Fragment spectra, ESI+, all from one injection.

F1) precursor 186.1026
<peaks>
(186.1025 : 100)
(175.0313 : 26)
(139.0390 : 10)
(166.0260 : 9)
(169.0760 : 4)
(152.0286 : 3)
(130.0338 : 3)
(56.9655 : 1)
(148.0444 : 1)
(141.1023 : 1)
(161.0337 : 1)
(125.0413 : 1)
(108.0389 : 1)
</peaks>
Precursor loses NH3 to 169.0760. Elutes at 0.5 min.

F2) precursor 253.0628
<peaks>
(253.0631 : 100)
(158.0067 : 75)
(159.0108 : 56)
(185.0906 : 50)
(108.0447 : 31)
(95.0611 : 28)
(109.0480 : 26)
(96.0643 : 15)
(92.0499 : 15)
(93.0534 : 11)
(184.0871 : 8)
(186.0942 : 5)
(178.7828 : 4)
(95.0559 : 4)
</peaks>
Small ions: 108.0447 C6H6NO+, 95.0611 C5H7N2+, 92.0499 C6H6N+. Elutes at 1.6 min.

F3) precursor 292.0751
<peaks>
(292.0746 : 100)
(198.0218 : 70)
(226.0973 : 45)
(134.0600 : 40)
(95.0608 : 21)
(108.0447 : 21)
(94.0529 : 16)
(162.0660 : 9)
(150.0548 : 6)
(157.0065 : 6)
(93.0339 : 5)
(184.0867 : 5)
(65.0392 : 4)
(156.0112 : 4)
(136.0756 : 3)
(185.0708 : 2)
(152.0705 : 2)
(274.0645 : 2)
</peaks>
Likely CC(=O)Nc1ccc(S(=O)(=O)Nc2ccccn2)cc1 (C13H13N3O3S, [M+H]+). Class: Benzene and substituted derivatives. Elutes at 2.3 min.
Assigned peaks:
65.0392 C5H5+
93.0339 C6H5O+
94.0529 C5H6N2+•
95.0608 C5H7N2+ (piece *Nc1ccccn1)
108.0447 C6H6NO+
134.0600 C8H8NO+ (piece *c1ccc(NC(C)=O)cc1)
136.0756 C8H10NO+ (piece *c1ccc(NC(C)=O)cc1)
150.0548 C8H8NO2+
156.0112 C6H6NO2S+
157.0065 C5H5N2O2S+ (piece *S(=O)(=O)Nc1ccccn1)
162.0660 C8H8N3O+
184.0867 C11H10N3+
198.0218 C8H8NO3S+ (piece *S(=O)(=O)c1ccc(NC(C)=O)cc1)
226.0973 C13H12N3O+ (H2O2S lost)
292.0746 precursor
Ranked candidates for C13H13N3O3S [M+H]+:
CC(=O)Nc1ccc(S(=O)(=O)Nc2ccccn2)cc1: 0.82
something else: 0.18

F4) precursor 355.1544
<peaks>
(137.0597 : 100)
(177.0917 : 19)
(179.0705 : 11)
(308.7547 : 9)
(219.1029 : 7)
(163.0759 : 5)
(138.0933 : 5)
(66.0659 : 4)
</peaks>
[M+H-H2O]+ of C21H24O6; a weak lead is COc1cc(CCC(=O)CC(=O)CCc2ccc(O)c(CO)c2)ccc1O or something close to it. Elutes at 3.7 min.
Assigned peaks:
137.0597 C8H9O2+
163.0759 C10H11O2+
177.0917 C11H13O2+
179.0705 C10H11O3+
Ranked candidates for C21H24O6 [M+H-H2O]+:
Tetrahydrocurcumin, COc1cc(CCC(=O)CC(=O)CCc2ccc(O)c(OC)c2)ccc1O: 0.30
1,7-bis(3-hydroxy-4-methoxyphenyl)heptane-3,5-dione, COc1ccc(CCC(=O)CC(=O)CCc2ccc(OC)c(O)c2)cc1O: 0.11
COc1ccc(CCC(=O)CC(=O)CCc2ccc(O)c(OC)c2)cc1O: 0.11
COc1cc(CCC(=O)CC(=O)CCc2ccc(O)c(CO)c2)ccc1O: 0.04
something else: 0.44

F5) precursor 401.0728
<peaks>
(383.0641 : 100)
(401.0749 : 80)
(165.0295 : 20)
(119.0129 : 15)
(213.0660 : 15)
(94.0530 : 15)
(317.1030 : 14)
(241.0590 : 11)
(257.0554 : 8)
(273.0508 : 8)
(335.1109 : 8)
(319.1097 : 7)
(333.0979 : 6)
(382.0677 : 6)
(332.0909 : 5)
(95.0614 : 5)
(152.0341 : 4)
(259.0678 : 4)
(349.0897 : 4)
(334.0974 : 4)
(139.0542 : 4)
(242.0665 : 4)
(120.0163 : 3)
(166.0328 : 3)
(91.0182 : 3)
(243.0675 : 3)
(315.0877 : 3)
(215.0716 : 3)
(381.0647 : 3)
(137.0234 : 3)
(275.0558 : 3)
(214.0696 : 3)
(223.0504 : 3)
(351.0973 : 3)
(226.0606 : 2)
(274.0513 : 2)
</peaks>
Candidate ion formulas, none certain: C17H13N4O8+ 0.13. Elutes at 3.7 min.

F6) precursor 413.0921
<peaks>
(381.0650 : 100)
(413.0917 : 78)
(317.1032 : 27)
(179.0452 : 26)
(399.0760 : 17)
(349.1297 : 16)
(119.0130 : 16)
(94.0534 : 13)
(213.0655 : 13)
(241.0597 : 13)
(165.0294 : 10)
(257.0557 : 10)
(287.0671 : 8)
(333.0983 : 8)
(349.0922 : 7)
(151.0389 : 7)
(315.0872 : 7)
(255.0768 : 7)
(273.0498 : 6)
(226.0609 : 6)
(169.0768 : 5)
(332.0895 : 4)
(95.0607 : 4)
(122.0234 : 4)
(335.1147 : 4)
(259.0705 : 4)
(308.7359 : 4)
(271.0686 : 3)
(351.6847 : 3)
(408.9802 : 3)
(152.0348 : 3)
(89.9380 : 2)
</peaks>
Precursor loses CH4O to 381.0650. Candidate ion formulas, none certain: C19H17N4O5S+ 0.48. Elutes at 4.5 min.

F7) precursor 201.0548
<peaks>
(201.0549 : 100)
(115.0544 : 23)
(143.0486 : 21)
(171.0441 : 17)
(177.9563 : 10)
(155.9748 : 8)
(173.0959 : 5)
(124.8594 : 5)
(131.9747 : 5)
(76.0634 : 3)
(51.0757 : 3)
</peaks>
Tentatively Piperic Acid, O=C(O)C=CC=Cc1ccc2c(c1)OCO2 (C12H10O4, [M+H-H2O]+). Elutes at 4.5 min.
Assigned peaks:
115.0544 C9H7+ (C3H2O3 lost)
143.0486 C10H7O+ (C2H2O2 lost)
171.0441 C11H7O2+ (CH2O lost)
201.0549 precursor
Ranked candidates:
Piperic Acid, O=C(O)C=CC=Cc1ccc2c(c1)OCO2 as [M+H-H2O]+: 0.67
4-(1,3-benzodioxol-5-ylmethylidene)cyclobut-2-en-1-one, O=C1C=CC1=Cc1ccc2c(c1)OCO2 as [M+H]+: 0.04
something else: 0.29

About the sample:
Source: Homo sapiens
Mass spectrometer: Q Exactive
Study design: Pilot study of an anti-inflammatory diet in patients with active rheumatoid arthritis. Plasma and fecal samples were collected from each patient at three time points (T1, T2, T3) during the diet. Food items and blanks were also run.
Sample metadata: material: blood plasma; extract: methanol-water (1:1); treatment: anti-inflammatory diet; method: C18 reverse phase, ESI positive, Q Exactive; time: visit T1; clinical group: rheumatoid arthritis
Title: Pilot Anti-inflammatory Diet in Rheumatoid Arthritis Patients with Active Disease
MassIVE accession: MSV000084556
